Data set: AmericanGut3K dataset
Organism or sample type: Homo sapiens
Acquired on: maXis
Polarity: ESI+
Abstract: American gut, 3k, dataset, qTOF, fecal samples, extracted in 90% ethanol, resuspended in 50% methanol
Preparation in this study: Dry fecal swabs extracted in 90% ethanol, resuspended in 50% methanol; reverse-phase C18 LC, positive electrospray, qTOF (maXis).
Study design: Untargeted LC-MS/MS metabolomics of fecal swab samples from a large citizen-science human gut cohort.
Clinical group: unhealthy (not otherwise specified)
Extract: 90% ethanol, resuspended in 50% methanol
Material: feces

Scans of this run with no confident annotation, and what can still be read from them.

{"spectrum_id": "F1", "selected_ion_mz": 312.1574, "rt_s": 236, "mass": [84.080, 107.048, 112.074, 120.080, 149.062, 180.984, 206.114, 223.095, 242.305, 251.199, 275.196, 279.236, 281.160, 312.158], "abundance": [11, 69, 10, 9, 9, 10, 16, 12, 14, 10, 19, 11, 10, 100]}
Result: Ion formula probably C19H22NO3+. This scan alone may not settle the call.

{"spectrum_id": "F2", "selected_ion_mz": 309.1106, "rt_s": 237, "mass": [83.048, 119.043, 121.065, 131.048, 144.043, 147.043, 161.058, 225.092, 226.092, 228.992, 267.105, 269.041, 275.204, 309.110], "abundance": [5, 7, 7, 11, 6, 100, 5, 39, 8, 5, 5, 5, 6, 52], "annotation": ["C5H7O+", "", "C8H9O+", "C9H7O+", "", "C9H7O2+", "C10H9O2+", "", "", "", "", "", "", "precursor"]}
Result: Tentatively Bisdemethoxycurcumin, O=C(C=Cc1ccc(O)cc1)CC(=O)C=Cc1ccc(O)cc1 or a related isomer (C19H16O4, [M+H]+). This scan alone may not settle the call.
Candidates for C19H16O4 [M+H]+, with the chance of each: Bisdemethoxycurcumin, O=C(C=Cc1ccc(O)cc1)CC(=O)C=Cc1ccc(O)cc1 0.31 | 5-hydroxy-1,7-bis(4-hydroxyphenyl)hepta-1,4,6-trien-3-one, O=C(C=Cc1ccc(O)cc1)C=C(O)C=Cc1ccc(O)cc1 0.14 | 5-hydroxy-1,7-bis(2-hydroxyphenyl)hepta-1,4,6-trien-3-one, O=C(C=Cc1ccccc1O)C=C(O)C=Cc1ccccc1O 0.05 | 5-hydroxy-1,7-bis(3-hydroxyphenyl)hepta-1,4,6-trien-3-one, O=C(C=Cc1cccc(O)c1)C=C(O)C=Cc1cccc(O)c1 0.04 | something else 0.46

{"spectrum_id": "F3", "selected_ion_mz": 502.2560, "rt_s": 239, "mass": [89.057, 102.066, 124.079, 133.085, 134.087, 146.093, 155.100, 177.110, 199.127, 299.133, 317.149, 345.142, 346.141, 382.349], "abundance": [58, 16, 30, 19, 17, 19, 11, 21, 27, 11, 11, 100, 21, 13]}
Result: Small ions: 133.085 C6H13O3+. Possible markers: 133.085 (polyethylene glycol unit).

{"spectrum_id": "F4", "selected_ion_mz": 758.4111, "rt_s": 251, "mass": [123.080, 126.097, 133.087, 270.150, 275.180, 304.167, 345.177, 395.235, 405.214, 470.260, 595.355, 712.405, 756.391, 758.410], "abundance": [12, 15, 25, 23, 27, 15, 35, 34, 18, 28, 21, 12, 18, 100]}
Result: Small ions: 123.080 C8H11O+.

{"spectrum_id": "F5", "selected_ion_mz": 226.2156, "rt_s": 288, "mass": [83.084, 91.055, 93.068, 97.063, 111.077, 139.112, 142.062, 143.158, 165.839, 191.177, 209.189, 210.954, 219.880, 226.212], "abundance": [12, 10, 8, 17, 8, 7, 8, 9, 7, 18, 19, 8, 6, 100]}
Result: Neutral losses: NH3 to 209.189, H2O + NH3 to 191.177.

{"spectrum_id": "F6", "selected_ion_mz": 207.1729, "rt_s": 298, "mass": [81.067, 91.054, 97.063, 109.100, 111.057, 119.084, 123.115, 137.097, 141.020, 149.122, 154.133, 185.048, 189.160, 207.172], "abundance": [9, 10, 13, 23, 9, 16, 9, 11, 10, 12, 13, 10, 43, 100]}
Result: Ion formula probably C14H23O+. Possibly formed in the source.

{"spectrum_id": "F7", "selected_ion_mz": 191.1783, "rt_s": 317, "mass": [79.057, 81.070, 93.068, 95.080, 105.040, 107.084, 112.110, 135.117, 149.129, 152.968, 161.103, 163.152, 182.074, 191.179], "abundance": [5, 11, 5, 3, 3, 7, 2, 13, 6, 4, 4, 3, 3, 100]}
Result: Ion formula probably C14H23+. Possibly formed in the source.

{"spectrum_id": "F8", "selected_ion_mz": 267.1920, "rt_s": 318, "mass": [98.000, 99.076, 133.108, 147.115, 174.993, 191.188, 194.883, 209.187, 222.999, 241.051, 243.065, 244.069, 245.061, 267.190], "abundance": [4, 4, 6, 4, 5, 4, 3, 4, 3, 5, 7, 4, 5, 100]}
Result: Composition C14H28NaO3+; not identified further. This ion alone may not settle the call.

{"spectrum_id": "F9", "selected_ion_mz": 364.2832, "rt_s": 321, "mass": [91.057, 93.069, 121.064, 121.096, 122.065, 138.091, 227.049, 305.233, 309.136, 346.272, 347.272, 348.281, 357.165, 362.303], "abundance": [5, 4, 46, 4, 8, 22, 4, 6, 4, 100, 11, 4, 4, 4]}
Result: Neutral losses: H2O to 346.272. Formula candidates: C22H38NO3+ 0.95. If right, neutral C22H37NO3, [M+H]+. Under C22H38NO3+: main product ions: 346.272 C22H36NO2+, 138.091 C8H12NO+, 121.064 C8H9O+. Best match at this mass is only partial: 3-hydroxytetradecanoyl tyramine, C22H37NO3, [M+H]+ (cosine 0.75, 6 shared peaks).

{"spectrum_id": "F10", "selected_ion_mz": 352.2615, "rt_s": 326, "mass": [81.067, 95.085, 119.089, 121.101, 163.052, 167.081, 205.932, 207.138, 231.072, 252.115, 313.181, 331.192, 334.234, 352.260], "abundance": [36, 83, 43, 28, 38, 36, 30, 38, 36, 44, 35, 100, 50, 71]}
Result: Small ions: 121.101 C9H13+, 95.085 C7H11+.

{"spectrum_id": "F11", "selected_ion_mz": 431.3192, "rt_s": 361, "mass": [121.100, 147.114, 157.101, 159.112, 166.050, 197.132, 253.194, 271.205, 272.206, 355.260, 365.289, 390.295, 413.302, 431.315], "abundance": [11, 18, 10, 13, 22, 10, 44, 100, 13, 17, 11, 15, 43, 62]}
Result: Small ions: 121.100 C9H13+.

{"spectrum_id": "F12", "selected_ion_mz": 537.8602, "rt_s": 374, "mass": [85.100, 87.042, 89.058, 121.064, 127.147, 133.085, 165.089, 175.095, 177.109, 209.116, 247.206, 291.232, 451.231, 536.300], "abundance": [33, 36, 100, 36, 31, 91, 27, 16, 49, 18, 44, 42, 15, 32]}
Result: Small ions: 127.147 C9H19+, 121.064 C8H9O+, 89.058 C4H9O2+, 85.100 C6H13+. Possible markers: 89.058 (polyethylene glycol unit).

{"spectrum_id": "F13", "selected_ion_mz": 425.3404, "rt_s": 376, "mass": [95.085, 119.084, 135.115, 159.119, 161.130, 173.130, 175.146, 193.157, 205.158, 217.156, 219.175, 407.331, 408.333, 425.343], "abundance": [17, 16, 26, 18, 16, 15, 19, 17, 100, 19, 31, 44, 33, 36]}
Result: Composition C29H45O2+; not identified further. This scan alone may not settle the call.

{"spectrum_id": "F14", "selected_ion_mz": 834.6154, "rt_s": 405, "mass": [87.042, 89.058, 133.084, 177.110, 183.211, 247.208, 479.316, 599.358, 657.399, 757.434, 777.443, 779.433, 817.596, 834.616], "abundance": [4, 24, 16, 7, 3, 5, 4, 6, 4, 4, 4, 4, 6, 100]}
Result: Small ions: 89.058 C4H9O2+, 87.042 C4H7O2+. Possible markers: 89.058 (polyethylene glycol unit).

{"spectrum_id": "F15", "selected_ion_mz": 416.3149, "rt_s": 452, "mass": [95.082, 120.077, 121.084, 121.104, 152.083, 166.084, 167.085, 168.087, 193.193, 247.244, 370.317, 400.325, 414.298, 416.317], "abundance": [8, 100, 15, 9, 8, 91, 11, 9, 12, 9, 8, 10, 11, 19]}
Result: Composition C26H42NO3+; not identified further.
